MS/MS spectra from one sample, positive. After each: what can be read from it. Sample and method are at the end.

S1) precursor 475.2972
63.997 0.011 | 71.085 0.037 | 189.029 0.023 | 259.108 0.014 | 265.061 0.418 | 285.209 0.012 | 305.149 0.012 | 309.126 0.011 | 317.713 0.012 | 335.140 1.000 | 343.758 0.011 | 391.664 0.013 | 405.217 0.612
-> Ion formula probably C28H44O4P+. Class: Organic phosphoric acids and derivatives. Eluted at 735 s.
Peak formulas, by exact mass: 265.061: C13H14O4P+; 335.140: C18H24O4P+; 405.217: C23H34O4P+ (loss of C5H10)

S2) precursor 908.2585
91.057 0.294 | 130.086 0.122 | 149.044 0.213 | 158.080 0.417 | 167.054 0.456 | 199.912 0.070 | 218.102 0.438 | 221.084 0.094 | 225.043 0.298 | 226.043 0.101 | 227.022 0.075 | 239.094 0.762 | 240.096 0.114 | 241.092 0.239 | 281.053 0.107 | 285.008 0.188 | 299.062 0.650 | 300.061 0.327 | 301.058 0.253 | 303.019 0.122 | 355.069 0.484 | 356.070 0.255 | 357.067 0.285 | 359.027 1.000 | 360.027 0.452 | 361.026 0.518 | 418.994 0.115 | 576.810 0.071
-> Low-mass fragments fit 158.080 C7H12NO3+, 130.086 C6H12NO2+. Eluted at 750 s.

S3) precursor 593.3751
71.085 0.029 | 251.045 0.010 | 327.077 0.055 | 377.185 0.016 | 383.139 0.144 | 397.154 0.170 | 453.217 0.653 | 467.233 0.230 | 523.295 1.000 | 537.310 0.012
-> Ranked ion formulas (unconfirmed): C37H54O4P+ 0.47; C27H53N4O10+ 0.09. Eluted at 758 s.

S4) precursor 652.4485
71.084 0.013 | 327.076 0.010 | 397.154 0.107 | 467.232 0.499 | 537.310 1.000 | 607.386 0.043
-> Ranked ion formulas (unconfirmed): C40H63NO4P+ 0.19. Eluted at 780 s.

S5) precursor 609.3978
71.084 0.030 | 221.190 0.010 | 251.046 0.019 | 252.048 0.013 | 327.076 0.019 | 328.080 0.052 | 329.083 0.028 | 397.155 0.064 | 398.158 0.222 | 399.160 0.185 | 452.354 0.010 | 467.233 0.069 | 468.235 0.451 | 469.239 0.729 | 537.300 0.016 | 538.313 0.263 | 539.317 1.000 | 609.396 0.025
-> Ion formula probably C38H56O4P+. What was isolated is the M+2 isotope of that ion. Eluted at 786 s.

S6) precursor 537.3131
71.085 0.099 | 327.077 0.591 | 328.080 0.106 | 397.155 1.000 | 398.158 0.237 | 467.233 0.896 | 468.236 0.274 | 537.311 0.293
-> Tentatively tris[4-(2-methylbutan-2-yl)phenyl] phosphate, CCC(C)(C)c1ccc(OP(=O)(Oc2ccc(C(C)(C)CC)cc2)Oc2ccc(C(C)(C)CC)cc2)cc1 or a related isomer (C33H45O4P, [M+H]+). Eluted at 786 s.
Peak formulas, by exact mass: 71.085: C5H11+; 327.077: C18H16O4P+; 397.155: C23H26O4P+; 467.233: C28H36O4P+ (loss of C5H10); 537.311: C33H46O4P+ (precursor)
Ranked candidates for C33H45O4P [M+H]+: tris[4-(2-methylbutan-2-yl)phenyl] phosphate, CCC(C)(C)c1ccc(OP(=O)(Oc2ccc(C(C)(C)CC)cc2)Oc2ccc(C(C)(C)CC)cc2)cc1 (42%); tris[2-(2-methylbutan-2-yl)phenyl] phosphate, CCC(C)(C)c1ccccc1OP(=O)(Oc1ccccc1C(C)(C)CC)Oc1ccccc1C(C)(C)CC (10%); other (48%)

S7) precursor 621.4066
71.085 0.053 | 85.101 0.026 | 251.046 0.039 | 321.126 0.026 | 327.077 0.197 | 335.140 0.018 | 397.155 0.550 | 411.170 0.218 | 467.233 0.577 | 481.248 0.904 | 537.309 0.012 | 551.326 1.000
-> Low-mass fragments fit 71.085 C5H11+. Ranked ion formulas (unconfirmed): C39H58O4P+ 0.27; C29H57N4O10+ 0.10. Eluted at 816 s.

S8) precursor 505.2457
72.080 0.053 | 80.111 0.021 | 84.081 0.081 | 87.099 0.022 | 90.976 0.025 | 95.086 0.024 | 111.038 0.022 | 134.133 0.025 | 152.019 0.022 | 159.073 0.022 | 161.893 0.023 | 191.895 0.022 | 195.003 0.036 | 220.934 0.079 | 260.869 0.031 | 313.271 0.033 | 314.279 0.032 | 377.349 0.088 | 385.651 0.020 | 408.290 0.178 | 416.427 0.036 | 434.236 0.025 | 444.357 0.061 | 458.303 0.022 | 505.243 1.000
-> Low-mass fragments fit 95.086 C7H11+, 84.081 C5H10N+, 72.080 C4H10N+. Eluted at 836 s.

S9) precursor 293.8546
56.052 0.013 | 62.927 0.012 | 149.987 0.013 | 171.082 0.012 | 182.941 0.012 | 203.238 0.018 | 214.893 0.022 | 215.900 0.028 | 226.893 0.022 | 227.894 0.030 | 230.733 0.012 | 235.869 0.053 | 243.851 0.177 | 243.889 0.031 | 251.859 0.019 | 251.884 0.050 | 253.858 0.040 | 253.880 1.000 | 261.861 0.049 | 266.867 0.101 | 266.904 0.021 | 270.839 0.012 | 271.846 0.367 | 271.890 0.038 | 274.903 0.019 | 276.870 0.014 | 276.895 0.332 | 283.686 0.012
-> Reads as inorganic or metal-containing ion. Eluted at 849 s.

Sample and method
Source given for the study: environmental samples
Mass spectrometer: LTQ Orbitrap Elite
Study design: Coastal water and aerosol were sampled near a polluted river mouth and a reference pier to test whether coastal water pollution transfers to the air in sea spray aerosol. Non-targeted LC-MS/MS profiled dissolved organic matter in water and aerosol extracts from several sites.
Run details: material: seawater or river water; extract: PPL solid-phase extraction; method: LC-MS/MS positive mode, LTQ Orbitrap Elite; setting: surf zone; latitude and longitude as deposited: 32.87 N, 117.26 W
Dataset: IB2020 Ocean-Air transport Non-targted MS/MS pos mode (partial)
